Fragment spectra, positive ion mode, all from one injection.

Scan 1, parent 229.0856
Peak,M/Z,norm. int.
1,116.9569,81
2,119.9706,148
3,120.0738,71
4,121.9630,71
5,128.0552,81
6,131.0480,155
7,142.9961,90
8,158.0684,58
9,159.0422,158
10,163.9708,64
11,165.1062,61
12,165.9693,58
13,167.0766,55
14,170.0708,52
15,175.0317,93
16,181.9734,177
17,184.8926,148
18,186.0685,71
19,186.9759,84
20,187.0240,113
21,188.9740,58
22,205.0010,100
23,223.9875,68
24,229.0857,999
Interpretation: Ion formula probably C14H13O3+. Observed at 756 s.

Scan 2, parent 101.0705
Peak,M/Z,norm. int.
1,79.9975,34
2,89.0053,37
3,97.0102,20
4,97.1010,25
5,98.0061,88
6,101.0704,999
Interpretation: Ion formula probably C4H9N2O+. Observed at 758 s.

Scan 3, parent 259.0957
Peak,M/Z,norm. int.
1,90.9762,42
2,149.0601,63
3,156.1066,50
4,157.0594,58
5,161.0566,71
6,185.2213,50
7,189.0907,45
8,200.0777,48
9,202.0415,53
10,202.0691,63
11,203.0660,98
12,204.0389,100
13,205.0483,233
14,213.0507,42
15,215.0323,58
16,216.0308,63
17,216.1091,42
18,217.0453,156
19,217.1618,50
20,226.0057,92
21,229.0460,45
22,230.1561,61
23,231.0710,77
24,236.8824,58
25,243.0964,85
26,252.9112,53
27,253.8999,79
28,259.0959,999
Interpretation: Composition C15H15O4+; not identified further. This scan alone may not settle the call. Observed at 762 s.

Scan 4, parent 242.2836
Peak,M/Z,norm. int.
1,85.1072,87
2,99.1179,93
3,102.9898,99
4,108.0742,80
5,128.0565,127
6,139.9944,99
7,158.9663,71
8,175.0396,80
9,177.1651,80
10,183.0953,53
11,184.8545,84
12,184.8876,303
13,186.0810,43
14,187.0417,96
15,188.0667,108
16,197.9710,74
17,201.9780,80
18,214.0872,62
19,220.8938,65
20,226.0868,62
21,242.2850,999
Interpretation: Ion formula probably C16H36N+. Observed at 771 s.

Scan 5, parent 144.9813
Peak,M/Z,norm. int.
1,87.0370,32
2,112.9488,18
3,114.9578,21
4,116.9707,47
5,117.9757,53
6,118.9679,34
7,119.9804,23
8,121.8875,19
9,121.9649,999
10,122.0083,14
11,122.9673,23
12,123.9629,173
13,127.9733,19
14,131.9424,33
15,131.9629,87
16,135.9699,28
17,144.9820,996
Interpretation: Likely inorganic or metal-containing ion. Observed at 778 s.

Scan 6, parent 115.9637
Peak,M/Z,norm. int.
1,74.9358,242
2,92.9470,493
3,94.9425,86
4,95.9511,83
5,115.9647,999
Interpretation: Likely inorganic or metal-containing ion. This scan alone may not settle the call. Observed at 781 s.

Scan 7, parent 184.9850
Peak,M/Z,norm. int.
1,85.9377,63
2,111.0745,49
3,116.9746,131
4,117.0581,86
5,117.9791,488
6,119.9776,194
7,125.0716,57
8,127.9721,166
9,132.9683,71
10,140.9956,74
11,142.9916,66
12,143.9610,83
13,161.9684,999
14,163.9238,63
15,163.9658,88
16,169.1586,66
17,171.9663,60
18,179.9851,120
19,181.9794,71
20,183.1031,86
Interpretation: Likely inorganic or metal-containing ion. Observed at 785 s.

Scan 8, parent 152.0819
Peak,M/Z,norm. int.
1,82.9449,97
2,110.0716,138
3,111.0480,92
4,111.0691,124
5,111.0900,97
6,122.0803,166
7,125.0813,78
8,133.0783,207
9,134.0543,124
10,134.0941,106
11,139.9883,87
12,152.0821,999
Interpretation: Ion formula probably C7H10N3O+. This scan alone may not settle the call. Observed at 788 s.

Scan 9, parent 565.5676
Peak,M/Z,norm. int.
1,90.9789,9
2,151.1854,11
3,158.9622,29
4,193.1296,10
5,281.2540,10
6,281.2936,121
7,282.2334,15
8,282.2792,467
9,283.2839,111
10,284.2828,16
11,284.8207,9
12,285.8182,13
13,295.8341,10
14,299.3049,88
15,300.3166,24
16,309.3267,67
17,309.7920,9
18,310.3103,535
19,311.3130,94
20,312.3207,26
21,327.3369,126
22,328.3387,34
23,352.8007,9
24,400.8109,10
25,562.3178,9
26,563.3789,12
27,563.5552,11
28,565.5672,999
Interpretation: [M+H]+ of C36H72N2O2; probably N-[2-(hexadecanoylamino)ethyl]octadecanamide, CCCCCCCCCCCCCCCCCC(=O)NCCNC(=O)CCCCCCCCCCCCCCC or a near isomer. Observed at 789 s.
Possible structures for C36H72N2O2 [M+H]+ (probability): N-[2-(hexadecanoylamino)ethyl]octadecanamide, CCCCCCCCCCCCCCCCCC(=O)NCCNC(=O)CCCCCCCCCCCCCCC (0.72); none of these (0.28)
Peak assignments: 565.5672 C36H73N2O2+ (precursor); 327.3369 C20H43N2O+; 310.3103 C20H40NO+; 309.3267 C20H41N2+; 299.3049 C18H39N2O+; 282.2792 C18H36NO+; 281.2936 C18H37N2+

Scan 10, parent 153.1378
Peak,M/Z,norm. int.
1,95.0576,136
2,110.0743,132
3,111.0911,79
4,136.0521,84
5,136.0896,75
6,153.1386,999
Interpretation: Ion formula probably C9H17N2+. This scan alone may not settle the call. Observed at 791 s.

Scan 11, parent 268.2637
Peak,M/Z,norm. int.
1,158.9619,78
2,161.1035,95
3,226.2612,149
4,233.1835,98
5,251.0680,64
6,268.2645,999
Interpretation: Ion formula probably C17H34NO+. This scan alone may not settle the call. Observed at 792 s.

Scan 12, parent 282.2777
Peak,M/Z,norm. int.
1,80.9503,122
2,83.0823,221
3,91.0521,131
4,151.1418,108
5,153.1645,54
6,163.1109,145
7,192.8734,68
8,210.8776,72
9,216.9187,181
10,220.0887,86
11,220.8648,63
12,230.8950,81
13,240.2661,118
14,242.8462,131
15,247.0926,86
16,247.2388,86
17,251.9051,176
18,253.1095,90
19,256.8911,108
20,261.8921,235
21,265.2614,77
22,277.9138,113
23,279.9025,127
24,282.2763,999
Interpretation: Ion formula probably C18H36NO+. This scan alone may not settle the call. Much of the strong signal is not assigned to this ion. Observed at 796 s.

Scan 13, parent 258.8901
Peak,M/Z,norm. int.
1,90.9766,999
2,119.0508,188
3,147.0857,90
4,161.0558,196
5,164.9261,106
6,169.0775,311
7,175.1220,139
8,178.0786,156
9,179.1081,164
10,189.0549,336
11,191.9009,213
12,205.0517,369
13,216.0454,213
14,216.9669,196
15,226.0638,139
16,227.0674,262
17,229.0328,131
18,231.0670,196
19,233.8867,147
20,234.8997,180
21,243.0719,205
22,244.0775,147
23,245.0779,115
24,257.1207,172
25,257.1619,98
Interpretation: Likely salt cluster ion: CH5O4Cl2Na3K+. This scan alone may not settle the call. Observed at 798 s.

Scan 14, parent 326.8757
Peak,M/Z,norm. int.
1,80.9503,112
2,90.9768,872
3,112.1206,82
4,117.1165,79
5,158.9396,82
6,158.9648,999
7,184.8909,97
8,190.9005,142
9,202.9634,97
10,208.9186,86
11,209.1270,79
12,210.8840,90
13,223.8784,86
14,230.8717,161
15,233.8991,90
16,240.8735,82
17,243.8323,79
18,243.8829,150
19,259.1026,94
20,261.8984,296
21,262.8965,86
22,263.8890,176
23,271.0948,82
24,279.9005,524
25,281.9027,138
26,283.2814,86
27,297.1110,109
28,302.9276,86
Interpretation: Likely inorganic or metal-containing ion. This scan alone may not settle the call. Observed at 807 s.

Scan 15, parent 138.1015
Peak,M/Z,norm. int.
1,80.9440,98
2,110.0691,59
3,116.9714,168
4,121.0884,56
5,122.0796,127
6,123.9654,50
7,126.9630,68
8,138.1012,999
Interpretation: Ion formula probably C7H12N3+. This scan alone may not settle the call. Observed at 808 s.

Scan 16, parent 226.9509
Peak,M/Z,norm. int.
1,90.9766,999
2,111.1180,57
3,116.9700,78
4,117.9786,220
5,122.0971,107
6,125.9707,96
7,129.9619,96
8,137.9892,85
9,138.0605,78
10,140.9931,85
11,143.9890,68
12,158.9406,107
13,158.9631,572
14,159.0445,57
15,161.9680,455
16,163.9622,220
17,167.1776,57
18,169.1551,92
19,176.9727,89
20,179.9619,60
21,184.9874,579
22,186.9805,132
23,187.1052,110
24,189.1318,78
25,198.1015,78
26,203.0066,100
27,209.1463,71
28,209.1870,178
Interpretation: Likely inorganic or metal-containing ion. Observed at 809 s.

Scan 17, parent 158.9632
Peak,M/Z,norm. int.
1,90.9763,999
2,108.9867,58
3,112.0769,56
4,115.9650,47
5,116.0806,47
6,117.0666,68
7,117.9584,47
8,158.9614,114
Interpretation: Likely inorganic or metal-containing ion. Observed at 809 s.

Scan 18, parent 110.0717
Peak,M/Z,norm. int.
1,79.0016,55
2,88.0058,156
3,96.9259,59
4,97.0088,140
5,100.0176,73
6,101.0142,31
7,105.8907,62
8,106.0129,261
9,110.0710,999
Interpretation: C5H8N3+; most likely C5H7N3 as [M+H]+. No structure assigned. Observed at 812 s.

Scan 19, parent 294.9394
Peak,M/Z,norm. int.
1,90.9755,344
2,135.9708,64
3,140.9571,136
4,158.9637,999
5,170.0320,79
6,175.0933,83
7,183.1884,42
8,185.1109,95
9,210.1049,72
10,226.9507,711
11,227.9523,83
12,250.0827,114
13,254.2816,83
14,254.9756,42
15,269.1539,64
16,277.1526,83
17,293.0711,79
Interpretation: Likely inorganic or metal-containing ion. Observed at 813 s.

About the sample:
Species: Citrus sinensis
Acquired on: maXis 4G
Preparation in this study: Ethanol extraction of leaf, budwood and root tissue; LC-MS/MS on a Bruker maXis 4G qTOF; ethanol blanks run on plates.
This injection: disease rating: 1.5; extract: ethanol; health: Survivor; material: Budwood; genotype: rootstock Sour Orange; setting: orchard grove; strain: Parson Brown scion
Title: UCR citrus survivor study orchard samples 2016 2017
